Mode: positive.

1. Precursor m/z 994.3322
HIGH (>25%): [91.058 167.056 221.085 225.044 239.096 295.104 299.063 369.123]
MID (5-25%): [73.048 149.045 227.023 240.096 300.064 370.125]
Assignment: Likely siloxane background ion. RT 909 s.

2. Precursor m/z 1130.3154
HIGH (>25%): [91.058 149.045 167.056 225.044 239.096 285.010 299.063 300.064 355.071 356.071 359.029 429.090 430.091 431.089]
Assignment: Unknown. RT 913 s.

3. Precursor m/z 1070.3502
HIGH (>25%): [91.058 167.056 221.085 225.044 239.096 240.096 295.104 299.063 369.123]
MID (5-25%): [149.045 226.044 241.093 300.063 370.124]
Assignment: Likely siloxane background ion. RT 921 s.

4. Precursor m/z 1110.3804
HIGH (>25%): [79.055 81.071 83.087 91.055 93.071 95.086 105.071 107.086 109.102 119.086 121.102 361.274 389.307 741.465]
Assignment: By mass alone: 121.102 C9H13+, 119.086 C9H11+, 109.102 C8H13+, 107.086 C8H11+, 105.071 C8H9+, 95.086 C7H11+, 93.071 C7H9+, 91.055 C7H7+, 83.087 C6H11+, 81.071 C6H9+, 79.055 C6H7+. RT 922 s.

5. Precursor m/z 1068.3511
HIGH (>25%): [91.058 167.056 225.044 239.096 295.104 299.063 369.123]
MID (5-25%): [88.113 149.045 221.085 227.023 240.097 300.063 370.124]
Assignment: Likely siloxane background ion. RT 922 s.

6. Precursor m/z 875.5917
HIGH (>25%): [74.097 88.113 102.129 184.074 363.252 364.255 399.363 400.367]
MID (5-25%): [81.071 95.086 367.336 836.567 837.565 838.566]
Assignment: By mass alone: 102.129 C6H16N+, 95.086 C7H11+, 88.113 C5H14N+, 81.071 C6H9+, 74.097 C4H12N+. RT 929 s.

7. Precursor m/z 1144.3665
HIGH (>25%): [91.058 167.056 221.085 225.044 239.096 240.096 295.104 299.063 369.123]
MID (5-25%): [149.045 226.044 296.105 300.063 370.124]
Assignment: Likely siloxane background ion. RT 934 s.

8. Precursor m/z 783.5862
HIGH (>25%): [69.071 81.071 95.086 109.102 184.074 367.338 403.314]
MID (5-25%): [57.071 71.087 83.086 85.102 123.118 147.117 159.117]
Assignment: By mass alone: 147.117 C11H15+, 123.118 C9H15+, 109.102 C8H13+, 95.086 C7H11+, 85.102 C6H13+, 83.086 C6H11+, 81.071 C6H9+, 71.087 C5H11+, 69.071 C5H9+, 57.071 C4H9+. RT 974 s.

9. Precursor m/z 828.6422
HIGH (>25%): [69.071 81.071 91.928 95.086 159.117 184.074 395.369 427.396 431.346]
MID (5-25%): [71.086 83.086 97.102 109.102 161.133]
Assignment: By mass alone: 109.102 C8H13+, 97.102 C7H13+, 95.086 C7H11+, 83.086 C6H11+, 81.071 C6H9+, 71.086 C5H11+, 69.071 C5H9+. RT 990 s.

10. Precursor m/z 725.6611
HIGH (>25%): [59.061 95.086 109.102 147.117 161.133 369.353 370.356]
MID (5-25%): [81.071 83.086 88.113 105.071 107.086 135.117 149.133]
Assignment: By mass alone: 161.133 C12H17+, 149.133 C11H17+, 109.102 C8H13+, 107.086 C8H11+, 105.071 C8H9+, 95.086 C7H11+, 88.113 C5H14N+, 83.086 C6H11+, 81.071 C6H9+, 59.061 C2H7N2+. RT 991 s.

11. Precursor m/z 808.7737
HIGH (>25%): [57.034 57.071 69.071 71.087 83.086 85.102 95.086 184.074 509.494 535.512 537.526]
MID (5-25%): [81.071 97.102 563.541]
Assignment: By mass alone: 97.102 C7H13+, 95.086 C7H11+, 85.102 C6H13+, 83.086 C6H11+, 81.071 C6H9+, 71.087 C5H11+, 69.071 C5H9+, 57.071 C4H9+, 57.034 C3H5O+. RT 1019 s.

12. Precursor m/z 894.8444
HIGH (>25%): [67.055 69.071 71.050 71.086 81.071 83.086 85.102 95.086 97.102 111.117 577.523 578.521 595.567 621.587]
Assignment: Tentative composition C56H110NO6+. What was isolated is the M+2 isotope of that ion. RT 1027 s.

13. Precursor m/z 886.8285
HIGH (>25%): [67.055 [C5H7+] 69.071 [C5H9+] 71.086 [C5H11+] 81.071 [C6H9+] 95.086 [C7H11+] 565.557 [C37H73O3+] 601.522 [C39H69O4+] 602.525]
MID (5-25%): [83.086 [C6H11+] 85.102 [C6H13+] 97.102 [C7H13+] 109.102 [C8H13+] 566.559 603.537 [C39H71O4+]]
Assignment: C57H108NO5+; most likely C57H104O5 as [M+NH4]+. No structure assigned. RT 1033 s.

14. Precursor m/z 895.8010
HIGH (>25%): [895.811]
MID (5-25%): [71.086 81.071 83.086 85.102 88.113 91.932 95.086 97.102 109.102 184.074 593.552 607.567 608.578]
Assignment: By mass alone: 109.102 C8H13+, 97.102 C7H13+, 95.086 C7H11+, 88.113 C5H14N+, 85.102 C6H13+, 83.086 C6H11+, 81.071 C6H9+, 71.086 C5H11+. RT 1051 s.

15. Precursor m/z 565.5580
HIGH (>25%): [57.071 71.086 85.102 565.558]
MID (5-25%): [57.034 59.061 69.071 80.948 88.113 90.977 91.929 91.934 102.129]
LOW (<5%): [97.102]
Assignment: By mass alone: 102.129 C6H16N+, 97.102 C7H13+, 88.113 C5H14N+, 85.102 C6H13+, 71.086 C5H11+, 69.071 C5H9+, 59.061 C2H7N2+, 57.071 C4H9+, 57.034 C3H5O+. RT 1052 s.

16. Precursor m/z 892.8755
HIGH (>25%): [71.086 [C5H11+] 85.102 [C6H13+] 88.113 91.933 591.575 [C39H75O3+] 593.589 [C39H77O3+] 594.593 619.603 [C41H79O3+]]
MID (5-25%): [69.071 [C5H9+] 81.070 [C6H9+] 83.086 [C6H11+] 90.977 97.102 [C7H13+] 592.577]
Assignment: Tentative composition C57H114NO5+. RT 1069 s.

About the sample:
Organism or sample type: Homo sapiens
Acquired on: Q-Exactive
Preparation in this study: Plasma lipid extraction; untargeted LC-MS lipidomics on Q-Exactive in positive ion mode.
Clinical group: early-stage lung cancer
Material: plasma
Method: positive mode LC-MS, Q-Exactive
Data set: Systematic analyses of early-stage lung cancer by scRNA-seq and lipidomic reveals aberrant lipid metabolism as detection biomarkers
